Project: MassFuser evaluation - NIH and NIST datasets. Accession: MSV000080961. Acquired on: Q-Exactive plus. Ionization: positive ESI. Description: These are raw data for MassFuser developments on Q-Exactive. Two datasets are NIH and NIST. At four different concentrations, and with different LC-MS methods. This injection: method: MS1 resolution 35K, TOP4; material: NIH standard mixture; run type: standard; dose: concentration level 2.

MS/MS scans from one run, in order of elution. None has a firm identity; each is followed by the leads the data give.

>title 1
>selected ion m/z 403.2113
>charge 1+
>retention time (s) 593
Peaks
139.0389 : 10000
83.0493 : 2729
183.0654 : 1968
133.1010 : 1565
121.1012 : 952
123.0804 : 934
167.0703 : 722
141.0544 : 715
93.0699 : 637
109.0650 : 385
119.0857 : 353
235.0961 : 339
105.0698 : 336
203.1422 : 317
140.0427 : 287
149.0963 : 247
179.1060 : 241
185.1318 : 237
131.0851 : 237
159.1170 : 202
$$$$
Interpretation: Fragment formulas: 183.0654 C9H11O4+, 139.0389 C7H7O3+, 133.1010 C10H13+, 83.0493 C5H7O+. Likely formula C23H30O6 ([M+H]+, ion C23H31O6+).
Possible structures (probability): 18% COc1cc(=O)oc(C2(C)OC2C(C)=CC(C)=CC2(C)OC(C)C3(C)OC23)c1C as [M+H]+; 5% COc1cc(=O)oc(C(C)=CC(C)(O)C(O)C(C)=CC2(C)OC(C)C3(C)OC23)c1C as [M+H-H2O]+; 5% COc1cc(=O)oc(C(C)(O)C(O)C(C)=CC(C)=CC2(C)OC(C)C3(C)OC23)c1C as [M+H-H2O]+; 72% something else

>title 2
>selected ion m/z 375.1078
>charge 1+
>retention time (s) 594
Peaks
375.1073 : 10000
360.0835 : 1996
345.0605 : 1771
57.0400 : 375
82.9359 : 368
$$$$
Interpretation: Likely formula C19H18O8 ([M+H]+, ion C19H19O8+). Class: Flavonoids.
Possible structures for C19H18O8 [M+H]+ (probability): 30% Ternatin, COc1cc(-c2oc3c(OC)c(OC)cc(O)c3c(=O)c2OC)ccc1O; 8% 8-Methoxycirsilineol, COc1cc(-c2cc(=O)c3c(O)c(OC)c(OC)c(OC)c3o2)ccc1O; 5% COc1cc(-c2oc3c(OC)c(OC)c(OC)cc3c(=O)c2O)ccc1O; 5% COc1cc(-c2oc3cc(O)cc(O)c3c(=O)c2OC)cc(OC)c1OC; 4% COc1ccc(-c2oc3c(OC)c(OC)c(O)c(OC)c3c(=O)c2O)cc1; 48% something else

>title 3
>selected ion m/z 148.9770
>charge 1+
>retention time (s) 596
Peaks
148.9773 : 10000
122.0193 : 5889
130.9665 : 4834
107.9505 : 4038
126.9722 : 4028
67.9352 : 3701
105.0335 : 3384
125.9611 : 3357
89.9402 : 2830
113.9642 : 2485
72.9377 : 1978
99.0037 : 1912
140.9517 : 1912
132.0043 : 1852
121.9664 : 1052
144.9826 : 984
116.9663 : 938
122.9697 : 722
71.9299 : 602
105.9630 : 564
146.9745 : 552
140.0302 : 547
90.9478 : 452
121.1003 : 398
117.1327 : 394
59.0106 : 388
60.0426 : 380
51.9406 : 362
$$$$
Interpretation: Reads as inorganic or metal-containing ion.

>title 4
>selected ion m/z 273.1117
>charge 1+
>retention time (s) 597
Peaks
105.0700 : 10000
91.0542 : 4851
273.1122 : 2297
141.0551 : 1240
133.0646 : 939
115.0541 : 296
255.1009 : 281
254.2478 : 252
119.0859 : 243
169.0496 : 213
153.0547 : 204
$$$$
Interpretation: Likely formula C16H16O4 ([M+H]+, ion C16H17O4+). Class: Linear 1,3-diarylpropanoids.
Possible structures for C16H16O4 [M+H]+ (probability): 30% 2',6'-dihydroxy-4'-methoxydihydrochalcone, COc1cc(O)c(C(=O)CCc2ccccc2)c(O)c1; 70% something else

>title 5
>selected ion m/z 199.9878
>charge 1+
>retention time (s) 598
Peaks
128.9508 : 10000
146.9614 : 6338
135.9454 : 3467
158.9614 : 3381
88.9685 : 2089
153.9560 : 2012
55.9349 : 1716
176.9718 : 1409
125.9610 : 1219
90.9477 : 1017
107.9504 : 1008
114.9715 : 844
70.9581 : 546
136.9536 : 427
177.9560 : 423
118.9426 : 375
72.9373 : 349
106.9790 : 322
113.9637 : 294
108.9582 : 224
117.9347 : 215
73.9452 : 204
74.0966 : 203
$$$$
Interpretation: Reads as inorganic or metal-containing ion.

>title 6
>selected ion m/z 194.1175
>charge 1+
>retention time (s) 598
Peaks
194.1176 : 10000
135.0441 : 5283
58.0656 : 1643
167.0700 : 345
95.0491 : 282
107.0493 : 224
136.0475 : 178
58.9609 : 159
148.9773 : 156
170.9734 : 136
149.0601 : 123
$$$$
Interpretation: Losses from the precursor: C3H9N to 135.0441. [M]+ of C11H16NO2; best candidate, uncertain: (4-carboxyphenyl)methyl-trimethylazanium, C[N+](C)(C)Cc1ccc(C(=O)O)cc1.
Possible structures for C11H16NO2 [M]+ (probability): 57% (4-carboxyphenyl)methyl-trimethylazanium, C[N+](C)(C)Cc1ccc(C(=O)O)cc1; 6% (3-carboxyphenyl)methyl-trimethylazanium, C[N+](C)(C)Cc1cccc(C(=O)O)c1; 37% something else

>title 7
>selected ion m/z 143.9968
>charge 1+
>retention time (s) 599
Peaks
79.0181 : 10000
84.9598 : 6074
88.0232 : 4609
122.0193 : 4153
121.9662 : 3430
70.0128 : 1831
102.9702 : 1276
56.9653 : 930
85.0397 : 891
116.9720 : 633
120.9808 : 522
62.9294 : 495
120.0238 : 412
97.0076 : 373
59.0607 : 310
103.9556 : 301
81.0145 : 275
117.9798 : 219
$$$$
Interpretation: By mass alone: 79.0181 C5H3O+.

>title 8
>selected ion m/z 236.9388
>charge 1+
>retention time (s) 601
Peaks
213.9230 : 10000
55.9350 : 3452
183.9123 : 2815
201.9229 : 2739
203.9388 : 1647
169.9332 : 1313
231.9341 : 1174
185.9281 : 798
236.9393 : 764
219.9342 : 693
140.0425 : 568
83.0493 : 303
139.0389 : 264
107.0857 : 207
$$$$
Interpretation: Reads as inorganic or metal-containing ion.

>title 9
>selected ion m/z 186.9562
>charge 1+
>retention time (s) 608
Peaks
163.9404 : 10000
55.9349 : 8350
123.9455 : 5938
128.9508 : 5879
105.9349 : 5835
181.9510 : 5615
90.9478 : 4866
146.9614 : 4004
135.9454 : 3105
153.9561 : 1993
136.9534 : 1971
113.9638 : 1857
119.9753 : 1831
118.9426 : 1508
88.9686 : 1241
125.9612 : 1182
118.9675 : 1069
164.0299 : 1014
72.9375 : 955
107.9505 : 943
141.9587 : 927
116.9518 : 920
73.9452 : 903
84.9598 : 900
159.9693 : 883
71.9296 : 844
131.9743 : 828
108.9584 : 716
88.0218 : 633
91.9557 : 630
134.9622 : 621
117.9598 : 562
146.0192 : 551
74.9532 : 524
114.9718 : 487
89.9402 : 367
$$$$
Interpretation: Reads as inorganic or metal-containing ion.

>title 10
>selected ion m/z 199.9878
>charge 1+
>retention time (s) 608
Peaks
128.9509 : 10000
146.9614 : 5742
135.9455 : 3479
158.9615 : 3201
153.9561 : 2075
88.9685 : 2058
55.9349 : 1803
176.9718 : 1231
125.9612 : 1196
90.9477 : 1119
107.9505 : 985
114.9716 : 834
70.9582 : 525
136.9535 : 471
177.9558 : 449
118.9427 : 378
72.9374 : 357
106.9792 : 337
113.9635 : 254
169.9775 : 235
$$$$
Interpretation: Reads as inorganic or metal-containing ion.

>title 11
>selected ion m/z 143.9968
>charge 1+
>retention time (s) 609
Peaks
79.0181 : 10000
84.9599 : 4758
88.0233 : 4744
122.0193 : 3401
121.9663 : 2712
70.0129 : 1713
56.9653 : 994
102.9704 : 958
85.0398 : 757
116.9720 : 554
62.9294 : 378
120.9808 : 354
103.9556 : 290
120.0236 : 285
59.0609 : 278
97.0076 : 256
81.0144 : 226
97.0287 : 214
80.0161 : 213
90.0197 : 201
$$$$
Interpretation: By mass alone: 79.0181 C5H3O+.

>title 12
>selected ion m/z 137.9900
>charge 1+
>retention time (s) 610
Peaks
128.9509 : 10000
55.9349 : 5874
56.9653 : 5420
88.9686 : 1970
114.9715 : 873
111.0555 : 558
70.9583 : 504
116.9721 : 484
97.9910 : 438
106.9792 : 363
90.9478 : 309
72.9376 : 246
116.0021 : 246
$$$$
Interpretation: Reads as inorganic or metal-containing ion.

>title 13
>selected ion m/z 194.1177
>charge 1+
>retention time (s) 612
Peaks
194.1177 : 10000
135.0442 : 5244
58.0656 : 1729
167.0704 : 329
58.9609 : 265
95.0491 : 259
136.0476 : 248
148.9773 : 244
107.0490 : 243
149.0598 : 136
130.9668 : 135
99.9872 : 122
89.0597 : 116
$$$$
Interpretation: Losses from the precursor: C3H9N to 135.0442. Peaks explained: 135.0442 C8H7O2+, 58.0656 C3H8N+. [M]+ of C11H16NO2; best candidate, uncertain: (4-carboxyphenyl)methyl-trimethylazanium, C[N+](C)(C)Cc1ccc(C(=O)O)cc1.
Possible structures for C11H16NO2 [M]+ (probability): 56% (4-carboxyphenyl)methyl-trimethylazanium, C[N+](C)(C)Cc1ccc(C(=O)O)cc1; 6% (3-carboxyphenyl)methyl-trimethylazanium, C[N+](C)(C)Cc1cccc(C(=O)O)c1; 38% something else

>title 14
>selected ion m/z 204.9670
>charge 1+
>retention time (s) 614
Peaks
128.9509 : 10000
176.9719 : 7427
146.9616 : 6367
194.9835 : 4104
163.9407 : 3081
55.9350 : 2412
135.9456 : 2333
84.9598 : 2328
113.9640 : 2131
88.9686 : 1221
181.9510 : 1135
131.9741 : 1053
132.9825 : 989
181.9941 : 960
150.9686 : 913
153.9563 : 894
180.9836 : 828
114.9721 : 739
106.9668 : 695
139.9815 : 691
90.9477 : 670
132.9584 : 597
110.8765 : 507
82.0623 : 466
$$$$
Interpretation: Reads as inorganic or metal-containing ion.

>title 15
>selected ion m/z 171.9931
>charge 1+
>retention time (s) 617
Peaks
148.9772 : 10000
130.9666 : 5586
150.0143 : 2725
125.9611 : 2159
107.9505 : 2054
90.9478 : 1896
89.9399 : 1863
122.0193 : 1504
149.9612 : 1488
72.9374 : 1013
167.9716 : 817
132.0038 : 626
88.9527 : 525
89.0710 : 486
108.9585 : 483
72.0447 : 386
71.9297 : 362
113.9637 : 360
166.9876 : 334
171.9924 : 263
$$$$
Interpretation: Reads as inorganic or metal-containing ion.

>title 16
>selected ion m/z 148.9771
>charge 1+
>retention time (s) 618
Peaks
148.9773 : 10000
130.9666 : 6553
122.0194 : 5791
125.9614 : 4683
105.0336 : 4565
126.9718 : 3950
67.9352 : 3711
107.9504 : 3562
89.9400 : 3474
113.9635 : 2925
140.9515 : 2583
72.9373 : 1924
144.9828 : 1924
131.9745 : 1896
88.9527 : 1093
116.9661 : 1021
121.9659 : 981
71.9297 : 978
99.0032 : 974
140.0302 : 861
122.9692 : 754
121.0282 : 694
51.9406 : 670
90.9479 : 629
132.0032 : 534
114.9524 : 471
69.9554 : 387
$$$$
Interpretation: Reads as inorganic or metal-containing ion.
